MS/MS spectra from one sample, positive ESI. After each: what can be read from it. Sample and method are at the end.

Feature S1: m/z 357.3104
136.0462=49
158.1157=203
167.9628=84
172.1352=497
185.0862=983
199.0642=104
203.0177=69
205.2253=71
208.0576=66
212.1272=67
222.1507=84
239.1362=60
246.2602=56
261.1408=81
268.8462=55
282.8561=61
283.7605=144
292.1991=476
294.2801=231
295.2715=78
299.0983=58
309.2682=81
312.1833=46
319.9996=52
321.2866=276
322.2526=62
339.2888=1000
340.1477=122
Tentative composition C20H41N2O3+. This scan alone may not settle the call. Much of the strong signal is not assigned to this ion. Eluted at 406 s.

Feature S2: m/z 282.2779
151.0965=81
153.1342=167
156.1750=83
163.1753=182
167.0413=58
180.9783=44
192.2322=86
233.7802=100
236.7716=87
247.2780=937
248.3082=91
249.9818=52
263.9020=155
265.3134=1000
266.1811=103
Tentative composition C18H36NO+. Much of the strong signal is not assigned to this ion. Eluted at 408 s.

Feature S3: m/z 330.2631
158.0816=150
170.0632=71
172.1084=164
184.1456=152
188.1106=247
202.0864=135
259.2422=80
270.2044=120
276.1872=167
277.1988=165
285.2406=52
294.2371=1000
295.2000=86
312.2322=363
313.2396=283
Tentative composition C18H36NO4+. Eluted at 413 s.

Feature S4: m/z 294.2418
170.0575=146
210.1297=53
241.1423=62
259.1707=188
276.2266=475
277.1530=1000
Ion formula C18H32NO2+; adduct and structure open. This scan alone may not settle the call. Much of the strong signal is not assigned to this ion. Eluted at 417 s.

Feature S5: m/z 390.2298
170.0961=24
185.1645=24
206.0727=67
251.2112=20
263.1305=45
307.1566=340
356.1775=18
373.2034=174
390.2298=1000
Neutral losses: NH3 to 373.2034. Fragments with one fitting formula: 170.0961 C12H12N+. Formula candidates: C22H33ClN3O+, score 0.31. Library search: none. Eluted at 422 s.

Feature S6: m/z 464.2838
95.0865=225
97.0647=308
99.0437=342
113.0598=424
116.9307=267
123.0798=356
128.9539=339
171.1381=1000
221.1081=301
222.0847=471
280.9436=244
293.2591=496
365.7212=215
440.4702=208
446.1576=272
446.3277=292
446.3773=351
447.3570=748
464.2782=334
Fragments with one fitting formula: 171.1381 C10H19O2+, 113.0598 C6H9O2+, 97.0647 C6H9O+. Formula: undetermined. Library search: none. Eluted at 431 s.

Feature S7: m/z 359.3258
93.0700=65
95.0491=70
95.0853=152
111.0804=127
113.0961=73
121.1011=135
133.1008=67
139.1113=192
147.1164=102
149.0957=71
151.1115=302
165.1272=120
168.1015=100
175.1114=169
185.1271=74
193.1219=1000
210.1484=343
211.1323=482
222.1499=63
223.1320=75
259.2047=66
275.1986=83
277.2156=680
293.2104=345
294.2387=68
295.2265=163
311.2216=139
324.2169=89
Fragments with one fitting formula: 147.1164 C11H15+, 133.1008 C10H13+, 121.1011 C9H13+, 113.0961 C7H13O+, 111.0804 C7H11O+, 95.0853 C7H11+, 95.0491 C6H7O+, 93.0700 C7H9+. Formula: undetermined. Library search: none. Eluted at 433 s.

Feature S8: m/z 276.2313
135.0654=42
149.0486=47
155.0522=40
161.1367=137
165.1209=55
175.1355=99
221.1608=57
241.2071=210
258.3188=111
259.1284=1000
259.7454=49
Ion formula C18H30NO+; adduct and structure open. This scan alone may not settle the call. Much of the strong signal is not assigned to this ion. Eluted at 435 s.

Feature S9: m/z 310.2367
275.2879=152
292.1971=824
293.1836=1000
Tentative composition C18H32NO3+. Much of the strong signal is not assigned to this ion. Eluted at 439 s.

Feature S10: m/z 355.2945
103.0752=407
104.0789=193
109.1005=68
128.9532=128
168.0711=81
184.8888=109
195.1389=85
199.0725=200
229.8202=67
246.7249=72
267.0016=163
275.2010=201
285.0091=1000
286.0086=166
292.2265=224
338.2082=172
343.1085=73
Reads as siloxane background ion. Eluted at 448 s.

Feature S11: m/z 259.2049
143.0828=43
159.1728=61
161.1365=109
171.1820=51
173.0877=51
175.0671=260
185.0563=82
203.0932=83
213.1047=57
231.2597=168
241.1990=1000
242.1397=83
Tentative composition C18H27O+. This scan alone may not settle the call. Much of the strong signal is not assigned to this ion. Eluted at 453 s.

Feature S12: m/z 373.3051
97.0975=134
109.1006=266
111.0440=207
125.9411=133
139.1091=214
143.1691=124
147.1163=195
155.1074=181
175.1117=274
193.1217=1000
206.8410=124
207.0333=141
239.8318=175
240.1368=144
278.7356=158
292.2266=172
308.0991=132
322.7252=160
Fragments with one fitting formula: 147.1163 C11H15+, 111.0440 C6H7O2+, 109.1006 C8H13+. Formula candidates: C20H41N2O4+, score 0.33. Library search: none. Eluted at 457 s.

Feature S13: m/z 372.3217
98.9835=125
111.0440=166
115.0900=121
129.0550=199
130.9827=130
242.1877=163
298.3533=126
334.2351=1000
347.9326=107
Fragments with one fitting formula: 129.0550 C6H9O3+, 111.0440 C6H7O2+. Formula: undetermined. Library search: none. Eluted at 457 s.

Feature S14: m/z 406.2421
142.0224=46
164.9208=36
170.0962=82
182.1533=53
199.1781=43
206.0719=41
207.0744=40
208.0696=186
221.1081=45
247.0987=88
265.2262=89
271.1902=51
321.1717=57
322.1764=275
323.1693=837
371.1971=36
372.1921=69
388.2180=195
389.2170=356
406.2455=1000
Neutral losses: NH3 to 389.2170. Fragments with one fitting formula: 170.0962 C12H12N+. Formula: undetermined. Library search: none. Eluted at 461 s.

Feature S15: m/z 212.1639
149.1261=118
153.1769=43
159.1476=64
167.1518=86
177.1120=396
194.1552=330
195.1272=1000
Ion formula C12H22NO2+; adduct and structure open. This scan alone may not settle the call. Eluted at 467 s.

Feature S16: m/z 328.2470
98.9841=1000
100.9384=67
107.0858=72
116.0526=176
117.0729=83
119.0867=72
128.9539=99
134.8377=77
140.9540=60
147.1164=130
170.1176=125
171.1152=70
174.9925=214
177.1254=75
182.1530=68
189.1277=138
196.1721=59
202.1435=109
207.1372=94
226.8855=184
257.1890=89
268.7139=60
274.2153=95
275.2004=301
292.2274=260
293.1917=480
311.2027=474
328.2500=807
Tentative composition C18H34NO4+. Eluted at 470 s.

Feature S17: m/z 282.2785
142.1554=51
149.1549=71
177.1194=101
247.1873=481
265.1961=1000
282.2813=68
Ion formula C18H36NO+; adduct and structure open. This scan alone may not settle the call. Much of the strong signal is not assigned to this ion. Eluted at 474 s.

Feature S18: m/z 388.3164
95.0850=205 <C7H11+>
128.9534=231
133.0853=205
142.1234=177 <C8H16NO+>
163.0743=437 <C10H11O2+>
163.1473=133 <C12H19+>
184.0132=132
228.9512=131
243.2104=270 <C18H27+>
261.2209=773 <C18H29O+>
262.1391=134
278.2468=869 <C18H32NO+>
279.2306=1000 <C18H31O2+>
296.2581=458 <C18H34NO2+ (loss of C7H8)>
302.1237=144
325.0398=128
352.2444=516
355.2954=120
370.2517=220
371.1851=150
371.2240=131
Tentative composition C25H42NO2+. Eluted at 477 s.

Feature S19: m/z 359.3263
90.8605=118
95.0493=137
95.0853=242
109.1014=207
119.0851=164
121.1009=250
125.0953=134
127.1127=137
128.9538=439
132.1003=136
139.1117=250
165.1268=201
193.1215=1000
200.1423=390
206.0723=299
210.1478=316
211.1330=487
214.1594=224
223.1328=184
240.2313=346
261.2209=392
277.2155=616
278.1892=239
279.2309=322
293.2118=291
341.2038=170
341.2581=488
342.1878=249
Fragments with one fitting formula: 139.1117 C9H15O+, 121.1009 C9H13+, 119.0851 C9H11+, 109.1014 C8H13+, 95.0853 C7H11+, 95.0493 C6H7O+. Formula: undetermined. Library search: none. Eluted at 499 s.

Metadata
Organism or sample type: Mus musculus
Mass spectrometer: LTQ Orbitrap Velos
This injection: strain: C57BL/6J; extract: MPLEx chloroform/methanol, lipid phase; method: LC-MS/MS lipidomics, positive mode, C18 150 mm; material: brain cortex; time: 4 days; treatment: mock (PBS)
Project: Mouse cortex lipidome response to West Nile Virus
